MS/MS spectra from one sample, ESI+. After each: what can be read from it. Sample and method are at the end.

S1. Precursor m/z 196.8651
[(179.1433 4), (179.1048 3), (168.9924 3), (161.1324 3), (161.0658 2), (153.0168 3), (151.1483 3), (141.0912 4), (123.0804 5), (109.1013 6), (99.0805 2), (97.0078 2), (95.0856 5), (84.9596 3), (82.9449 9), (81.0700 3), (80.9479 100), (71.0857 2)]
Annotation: No formula scored well. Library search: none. Eluted at 2.7 min.

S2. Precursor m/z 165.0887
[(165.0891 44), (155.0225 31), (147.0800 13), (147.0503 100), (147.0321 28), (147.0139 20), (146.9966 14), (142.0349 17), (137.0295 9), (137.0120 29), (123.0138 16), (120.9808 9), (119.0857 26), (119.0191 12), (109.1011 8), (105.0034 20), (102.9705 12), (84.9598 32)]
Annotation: Fragments with one fitting formula: 109.1011 C8H13+. No formula scored well. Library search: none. Eluted at 2.5 min.

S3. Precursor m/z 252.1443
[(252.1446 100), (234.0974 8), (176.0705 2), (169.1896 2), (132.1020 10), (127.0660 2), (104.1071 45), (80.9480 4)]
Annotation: Likely formula C10H22NO6 ([M]+, ion C10H22NO6+). Eluted at 2.6 min.
Assigned peaks: 252.1446 C10H22NO6+ precursor; 132.1020 C6H14NO2+ (loss of C4H8O4); 104.1071 C5H14NO+ (loss of C5H8O5)
Structure candidates for C10H22NO6 [M]+, most likely first: C[N+](C)(C)CCOC(=O)C(O)C(O)C(O)CO (in silico) (0.20); other (0.80)

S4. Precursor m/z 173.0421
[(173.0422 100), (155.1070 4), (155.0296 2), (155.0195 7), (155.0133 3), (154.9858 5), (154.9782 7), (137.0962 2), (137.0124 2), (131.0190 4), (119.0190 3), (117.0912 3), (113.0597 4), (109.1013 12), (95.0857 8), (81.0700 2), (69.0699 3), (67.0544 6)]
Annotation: No formula scored well. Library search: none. Eluted at 2.6 min.

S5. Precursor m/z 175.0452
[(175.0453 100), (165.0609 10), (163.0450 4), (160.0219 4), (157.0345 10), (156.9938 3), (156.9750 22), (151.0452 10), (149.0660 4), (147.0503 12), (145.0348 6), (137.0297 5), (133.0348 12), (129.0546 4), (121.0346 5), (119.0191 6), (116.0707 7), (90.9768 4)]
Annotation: Mass differences fit H2O to 157.0345, CO to 147.0503, CH2O to 145.0348, C2H2O to 133.0348. No formula scored well. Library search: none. Eluted at 2.5 min.

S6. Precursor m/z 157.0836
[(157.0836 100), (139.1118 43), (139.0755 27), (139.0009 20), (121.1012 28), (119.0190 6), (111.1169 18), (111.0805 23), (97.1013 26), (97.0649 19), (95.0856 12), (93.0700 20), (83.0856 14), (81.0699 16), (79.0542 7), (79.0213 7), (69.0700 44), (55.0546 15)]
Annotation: Likely formula C6H14O3 ([M+Na]+, ion C6H14NaO3+). Eluted at 2.5 min.

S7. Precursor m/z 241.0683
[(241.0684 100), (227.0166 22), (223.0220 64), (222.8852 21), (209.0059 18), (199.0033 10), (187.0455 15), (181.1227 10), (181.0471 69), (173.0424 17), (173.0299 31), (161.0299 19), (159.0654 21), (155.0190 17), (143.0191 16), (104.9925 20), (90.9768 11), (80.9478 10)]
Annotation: [M+Na]+ of C9H14O6; a weak lead is triacetin, CC(=O)OCC(COC(C)=O)OC(C)=O or something close to it. Eluted at 2.6 min.

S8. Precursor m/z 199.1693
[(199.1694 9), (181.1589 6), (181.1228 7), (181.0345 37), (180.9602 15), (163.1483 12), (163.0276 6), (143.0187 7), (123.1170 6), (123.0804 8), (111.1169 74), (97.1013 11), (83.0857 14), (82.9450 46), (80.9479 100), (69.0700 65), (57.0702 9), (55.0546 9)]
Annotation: Ion formula C12H23O2+; adduct and structure open. Eluted at 2.6 min.

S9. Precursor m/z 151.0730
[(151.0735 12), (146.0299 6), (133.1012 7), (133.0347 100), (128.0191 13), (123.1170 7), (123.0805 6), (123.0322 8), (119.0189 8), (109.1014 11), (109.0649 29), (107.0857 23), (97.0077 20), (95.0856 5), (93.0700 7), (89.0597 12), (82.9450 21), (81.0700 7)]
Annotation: Fragments with one fitting formula: 109.0649 C7H9O+, 95.0856 C7H11+, 89.0597 C4H9O2+, 81.0700 C6H9+. No formula scored well. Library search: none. Eluted at 2.5 min.

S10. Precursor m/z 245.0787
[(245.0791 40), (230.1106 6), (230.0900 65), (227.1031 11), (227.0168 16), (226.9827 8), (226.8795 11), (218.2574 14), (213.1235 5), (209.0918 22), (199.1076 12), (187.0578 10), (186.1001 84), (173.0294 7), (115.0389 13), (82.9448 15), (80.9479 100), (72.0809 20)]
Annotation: Ion formula C12H14NaO4+; adduct and structure open. This ion alone may not settle the call. Eluted at 2.7 min.

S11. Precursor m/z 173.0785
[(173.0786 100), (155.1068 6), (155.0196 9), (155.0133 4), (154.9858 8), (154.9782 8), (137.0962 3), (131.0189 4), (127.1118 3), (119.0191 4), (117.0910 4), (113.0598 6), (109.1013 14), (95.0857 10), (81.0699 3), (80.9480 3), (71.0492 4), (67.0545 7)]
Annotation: Tentative composition C6H14NaO4+. Eluted at 2.6 min.

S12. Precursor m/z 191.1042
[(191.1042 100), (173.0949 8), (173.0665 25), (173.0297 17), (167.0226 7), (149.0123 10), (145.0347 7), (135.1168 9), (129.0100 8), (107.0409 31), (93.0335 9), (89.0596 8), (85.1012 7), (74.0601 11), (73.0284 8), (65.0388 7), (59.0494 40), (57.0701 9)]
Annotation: Tentative composition C10H16NaO2+. Eluted at 2.6 min.

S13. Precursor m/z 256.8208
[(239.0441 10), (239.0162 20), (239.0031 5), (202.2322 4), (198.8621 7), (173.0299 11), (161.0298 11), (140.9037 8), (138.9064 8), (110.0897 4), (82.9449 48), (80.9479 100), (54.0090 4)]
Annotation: Likely inorganic or metal-containing ion. Eluted at 2.6 min.

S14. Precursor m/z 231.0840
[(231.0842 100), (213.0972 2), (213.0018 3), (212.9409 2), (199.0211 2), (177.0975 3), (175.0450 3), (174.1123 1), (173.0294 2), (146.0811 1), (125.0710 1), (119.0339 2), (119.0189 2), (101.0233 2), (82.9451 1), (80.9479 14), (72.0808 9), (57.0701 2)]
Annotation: Fragments with one fitting formula: 125.0710 C6H9N2O+, 119.0339 C4H7O4+, 72.0808 C4H10N+, 57.0701 C4H9+. No formula scored well. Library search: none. Eluted at 2.6 min.

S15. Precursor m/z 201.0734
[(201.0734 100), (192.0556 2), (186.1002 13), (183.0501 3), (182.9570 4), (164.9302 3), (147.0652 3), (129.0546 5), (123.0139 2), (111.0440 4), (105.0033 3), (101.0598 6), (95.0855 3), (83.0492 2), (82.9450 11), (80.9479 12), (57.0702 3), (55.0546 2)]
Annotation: Tentative composition C7H14NaO5+. Eluted at 2.5 min.

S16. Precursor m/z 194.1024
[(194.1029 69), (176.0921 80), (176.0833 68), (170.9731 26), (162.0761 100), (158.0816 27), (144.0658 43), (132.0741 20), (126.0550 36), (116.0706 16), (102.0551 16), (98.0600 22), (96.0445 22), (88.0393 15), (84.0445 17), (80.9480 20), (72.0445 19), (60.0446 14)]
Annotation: Mass differences fit H2O to 176.0921, CH4O to 162.0761, 2 H2O to 158.0816. Fragments with one fitting formula: 162.0761 C6H12NO4+, 116.0706 C5H10NO2+, 102.0551 C4H8NO2+, 88.0393 C3H6NO2+, 72.0445 C3H6NO+, 60.0446 C2H6NO+. No formula scored well. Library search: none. Eluted at 2.5 min.

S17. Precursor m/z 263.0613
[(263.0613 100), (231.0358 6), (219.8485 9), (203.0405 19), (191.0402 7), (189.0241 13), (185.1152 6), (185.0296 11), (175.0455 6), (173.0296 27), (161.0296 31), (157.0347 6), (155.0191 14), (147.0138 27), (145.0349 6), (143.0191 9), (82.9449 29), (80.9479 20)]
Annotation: Mass differences fit CH4O to 231.0358, C2H4O2 to 203.0405. No formula scored well. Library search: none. Eluted at 2.7 min.

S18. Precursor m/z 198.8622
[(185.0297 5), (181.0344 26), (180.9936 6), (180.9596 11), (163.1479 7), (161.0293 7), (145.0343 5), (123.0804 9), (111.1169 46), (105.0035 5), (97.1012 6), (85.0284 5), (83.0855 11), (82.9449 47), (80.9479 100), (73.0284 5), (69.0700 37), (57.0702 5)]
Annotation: No formula scored well. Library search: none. Eluted at 2.7 min.

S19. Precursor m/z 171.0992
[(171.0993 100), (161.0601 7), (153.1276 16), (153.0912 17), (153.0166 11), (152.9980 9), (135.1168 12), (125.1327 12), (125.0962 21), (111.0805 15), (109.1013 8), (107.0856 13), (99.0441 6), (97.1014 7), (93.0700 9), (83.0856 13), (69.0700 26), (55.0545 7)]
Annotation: Fragments with one fitting formula: 99.0441 C5H7O2+. No formula scored well. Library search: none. Eluted at 2.5 min.

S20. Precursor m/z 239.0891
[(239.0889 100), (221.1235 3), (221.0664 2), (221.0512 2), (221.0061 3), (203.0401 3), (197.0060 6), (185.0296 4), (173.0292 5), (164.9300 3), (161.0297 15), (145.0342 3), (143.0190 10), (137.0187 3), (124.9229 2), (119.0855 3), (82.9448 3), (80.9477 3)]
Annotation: Tentative composition C10H16NaO5+. This ion alone may not settle the call. Eluted at 2.7 min.

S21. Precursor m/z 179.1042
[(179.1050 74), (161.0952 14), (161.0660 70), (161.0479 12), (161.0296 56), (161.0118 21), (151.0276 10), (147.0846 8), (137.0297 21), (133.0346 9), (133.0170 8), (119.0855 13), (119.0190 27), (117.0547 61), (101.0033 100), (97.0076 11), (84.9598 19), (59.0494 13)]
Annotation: Ion formula C9H16NaO2+; adduct and structure open. This ion alone may not settle the call. Eluted at 2.5 min.

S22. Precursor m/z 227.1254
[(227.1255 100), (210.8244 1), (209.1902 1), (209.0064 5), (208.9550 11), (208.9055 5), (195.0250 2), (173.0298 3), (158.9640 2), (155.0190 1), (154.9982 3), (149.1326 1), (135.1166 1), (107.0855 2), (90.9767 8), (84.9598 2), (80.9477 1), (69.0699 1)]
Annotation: Ion formula C10H20NaO4+; adduct and structure open. This ion alone may not settle the call. Eluted at 2.5 min.

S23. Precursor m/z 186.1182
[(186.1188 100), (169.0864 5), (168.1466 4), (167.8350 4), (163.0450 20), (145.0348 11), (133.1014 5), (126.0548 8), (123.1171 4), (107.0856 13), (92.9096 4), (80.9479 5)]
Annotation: Fragments with one fitting formula: 123.1171 C9H15+. No formula scored well. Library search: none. Eluted at 2.6 min.

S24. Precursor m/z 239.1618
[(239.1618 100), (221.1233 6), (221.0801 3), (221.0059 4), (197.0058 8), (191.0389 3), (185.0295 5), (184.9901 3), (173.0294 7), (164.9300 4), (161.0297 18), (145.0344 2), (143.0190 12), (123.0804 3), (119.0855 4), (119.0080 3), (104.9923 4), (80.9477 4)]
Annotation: Tentative composition C12H24NaO3+. This ion alone may not settle the call. Eluted at 2.6 min.

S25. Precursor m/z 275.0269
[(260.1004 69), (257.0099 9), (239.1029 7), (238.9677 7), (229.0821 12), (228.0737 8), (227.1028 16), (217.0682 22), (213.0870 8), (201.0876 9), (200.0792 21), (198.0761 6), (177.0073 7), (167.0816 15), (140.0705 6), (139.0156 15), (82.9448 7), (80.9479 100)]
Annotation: No formula scored well. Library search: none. Eluted at 2.7 min.

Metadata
Listed for the study as a whole: Synechococcus, environmental samples
Acquired on: Q Exactive HF
Preparation in this study: Extracts analysed by reversed-phase LC-MS/MS on a Q Exactive HF in positive mode; triplicate injections.
This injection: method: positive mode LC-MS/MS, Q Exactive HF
Study: DOM Interlab-LCMS 2021 - Lab24
Repository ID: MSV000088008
